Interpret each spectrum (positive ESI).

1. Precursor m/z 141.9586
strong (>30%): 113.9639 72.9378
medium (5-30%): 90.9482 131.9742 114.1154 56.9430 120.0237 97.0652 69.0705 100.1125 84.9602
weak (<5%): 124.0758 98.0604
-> Reads as inorganic or metal-containing ion. Retention time: 0.4 min.

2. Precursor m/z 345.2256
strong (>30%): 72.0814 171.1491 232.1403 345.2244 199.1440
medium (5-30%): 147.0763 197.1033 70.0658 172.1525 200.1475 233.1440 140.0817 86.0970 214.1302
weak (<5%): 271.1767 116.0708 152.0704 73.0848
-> Fragments with one fitting formula: 171.1491 C9H19N2O+, 140.0817 C6H10N3O+, 86.0970 C5H12N+. No confident formula. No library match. Retention time: 0.4 min.

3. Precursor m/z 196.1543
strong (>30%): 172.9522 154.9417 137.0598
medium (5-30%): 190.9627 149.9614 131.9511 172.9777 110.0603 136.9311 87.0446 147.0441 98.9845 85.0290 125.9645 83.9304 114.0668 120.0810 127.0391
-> No confident formula. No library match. Retention time: 0.4 min.

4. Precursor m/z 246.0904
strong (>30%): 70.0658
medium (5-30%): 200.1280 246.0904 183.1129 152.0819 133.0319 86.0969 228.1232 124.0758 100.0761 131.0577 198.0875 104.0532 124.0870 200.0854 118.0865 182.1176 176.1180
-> Fragments with one fitting formula: 152.0819 C7H10N3O+, 124.0870 C6H10N3+, 124.0758 C7H10NO+, 118.0865 C5H12NO2+, 100.0761 C5H10NO+, 86.0969 C5H12N+. No confident formula. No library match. Retention time: 0.4 min.

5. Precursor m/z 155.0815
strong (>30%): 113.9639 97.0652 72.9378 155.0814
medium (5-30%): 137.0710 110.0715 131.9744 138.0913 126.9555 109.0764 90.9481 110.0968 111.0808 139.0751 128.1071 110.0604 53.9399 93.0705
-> Best ion formula, uncertain: C7H11N2O2+. Much of the strong signal is not assigned to this ion. Retention time: 0.5 min.

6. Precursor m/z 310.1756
strong (>30%): 213.1233 [C10H17N2O3+] 70.0658 [C4H8N+] 136.0757 [C8H10NO+] 310.1752 [C15H24N3O4+ (precursor)] 182.0813 [C9H12NO3+] 247.1072 [C13H15N2O3+]
medium (5-30%): 165.0544 [C9H9O3+] 84.0449 [C4H6NO+] 120.0811 [C8H10N+] 293.1130 116.0708 [C5H10NO2+] 98.0605 [C5H8NO+] 292.1184 264.1227 [C14H18NO4+] 132.0811 [C9H10N+] 126.0553 [C6H8NO2+] 195.1131 [C10H15N2O2+] 214.1273
-> [M+H]+ of C15H23N3O4; probably Pro-Pro-Pro, O=C(O)C1CCCN1C(=O)C1CCCN1C(=O)C1CCCN1 or a near isomer. Class: Polypeptides. Retention time: 0.5 min.
Ranked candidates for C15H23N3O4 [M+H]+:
- Pro-Pro-Pro, O=C(O)C1CCCN1C(=O)C1CCCN1C(=O)C1CCCN1: 73%
- something else: 27%

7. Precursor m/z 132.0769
strong (>30%): 86.0970 90.0555 [C3H8NO2+] 132.0768 [C4H10N3O2+ (precursor)] 74.0243 [C2H4NO2+]
medium (5-30%): 88.0398 [C3H6NO2+] 72.9378 113.9639 72.0814 88.0220 87.1003 90.9482
weak (<5%): 69.0706
-> Ion formula C4H10N3O2+; adduct and structure open. Class: Carboxylic acids and derivatives. Retention time: 0.5 min.

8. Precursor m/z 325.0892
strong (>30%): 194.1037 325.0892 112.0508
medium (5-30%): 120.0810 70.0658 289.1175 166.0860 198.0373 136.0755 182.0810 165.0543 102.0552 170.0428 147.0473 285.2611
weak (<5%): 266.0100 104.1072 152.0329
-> Fragments with one fitting formula: 136.0755 C8H10NO+, 120.0810 C8H10N+, 112.0508 C4H6N3O+, 102.0552 C4H8NO2+. No confident formula. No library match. Retention time: 0.5 min.

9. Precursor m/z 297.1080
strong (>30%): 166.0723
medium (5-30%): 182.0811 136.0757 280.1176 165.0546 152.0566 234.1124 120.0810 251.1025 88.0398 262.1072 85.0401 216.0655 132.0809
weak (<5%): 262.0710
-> Ion formula C13H17N2O6+; adduct and structure open. Retention time: 0.5 min.

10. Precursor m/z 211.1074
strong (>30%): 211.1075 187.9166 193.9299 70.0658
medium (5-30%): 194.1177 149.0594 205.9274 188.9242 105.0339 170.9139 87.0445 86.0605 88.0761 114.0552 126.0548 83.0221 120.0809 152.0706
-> Best ion formula, uncertain: C10H15N2O3+. Another ion of the same compound would help confirm this. Retention time: 0.5 min.

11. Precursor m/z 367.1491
strong (>30%): 120.0809 [C8H10N+] 166.0862 [C9H12NO2+] 136.0756 [C8H10NO+] 230.0811 [C13H12NO3+] 229.0970 [C13H13N2O2+]
medium (5-30%): 182.0810 [C9H12NO3+] 144.0807 [C10H10N+] 247.1077 [C13H15N2O3+] 222.0438 121.0844 202.0861 [C12H12NO2+] 141.0659 [C6H9N2O2+] 156.0807 [C11H10N+] 188.0706 [C11H10NO2+] 184.0757 [C12H10NO+] 159.0763 [C6H11N2O3+] 165.0545 [C9H9O3+] 332.1129 [C17H18NO6+]
-> Likely formula C17H22N2O7 ([M+H]+, ion C17H23N2O7+). Retention time: 0.5 min.
Ranked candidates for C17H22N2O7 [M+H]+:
- Tryptophan 2-C-mannoside, NC(Cc1c(C2OC(CO)C(O)C(O)C2O)[nH]c2ccccc12)C(=O)O: 28%
- 1-beta-D-Glucopyranosyl-L-tryptophan, NC(Cc1cn(C2OC(CO)C(O)C(O)C2O)c2ccccc12)C(=O)O: 7%
- something else: 65%

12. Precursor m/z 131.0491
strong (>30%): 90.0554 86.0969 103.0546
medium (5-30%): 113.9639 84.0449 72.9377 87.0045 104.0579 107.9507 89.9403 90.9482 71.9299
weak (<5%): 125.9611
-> Losses from the precursor: CO to 103.0546. Fragments with one fitting formula: 103.0546 C8H7+. No confident formula. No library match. Retention time: 0.5 min.

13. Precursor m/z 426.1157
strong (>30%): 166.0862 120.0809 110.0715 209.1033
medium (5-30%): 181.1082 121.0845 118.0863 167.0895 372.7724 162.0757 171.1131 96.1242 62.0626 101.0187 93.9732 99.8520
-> Fragments with one fitting formula: 171.1131 C8H15N2O2+, 120.0809 C8H10N+, 118.0863 C5H12NO2+, 110.0715 C5H8N3+. Possible markers: 120.0809 (phenylalanine immonium), 110.0715 (histidine immonium). Ranked ion formulas (unconfirmed): C18H16N7O6+ (68% of fragment height). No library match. Retention time: 0.5 min.

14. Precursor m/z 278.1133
strong (>30%): 278.1132 [C13H16N3O4+ (precursor)] 120.0809 [C8H10N+] 232.1077 [C12H14N3O2+] 127.0390 [C6H7O3+] 98.9845 123.0441 [C7H7O2+] 114.0664 [C4H8N3O+]
medium (5-30%): 234.1123 136.0757 [C8H10NO+] 109.0288 [C6H5O2+] 147.0441 [C9H7O2+] 119.0496 [C8H7O+] 219.0565 165.0545 [C9H9O3+] 262.1071 74.0970 132.0809 [C9H10N+] 83.0609 [C4H7N2+]
-> Best ion formula, uncertain: C13H16N3O4+. Another ion of the same compound would help confirm this. Retention time: 0.5 min.

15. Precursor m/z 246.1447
strong (>30%): 200.1281 166.0862 [C9H12NO2+] 212.0915 124.0870 [C6H10N3+]
medium (5-30%): 141.1022 [C7H13N2O+] 187.1078 [C8H15N2O3+] 87.0559 [C3H7N2O+] 86.0970 [C5H12N+] 200.1392 [C9H18N3O2+] 182.1175 121.0648 [C8H9O+] 126.0551 [C6H8NO2+] 132.1021 [C6H14NO2+] 229.1183 [C10H17N2O4+] 69.0706 [C5H9+] 224.9271 201.1320 124.0758 [C7H10NO+]
-> Likely formula C10H19N3O4 ([M+H]+, ion C10H20N3O4+). Class: Carboxylic acids and derivatives. Retention time: 0.5 min.

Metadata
Sample origin: Homo sapiens
MS platform: Q Exactive
Study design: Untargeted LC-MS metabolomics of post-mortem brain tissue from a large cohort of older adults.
Material: brain tissue
Study: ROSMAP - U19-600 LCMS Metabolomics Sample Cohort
Tags: brain
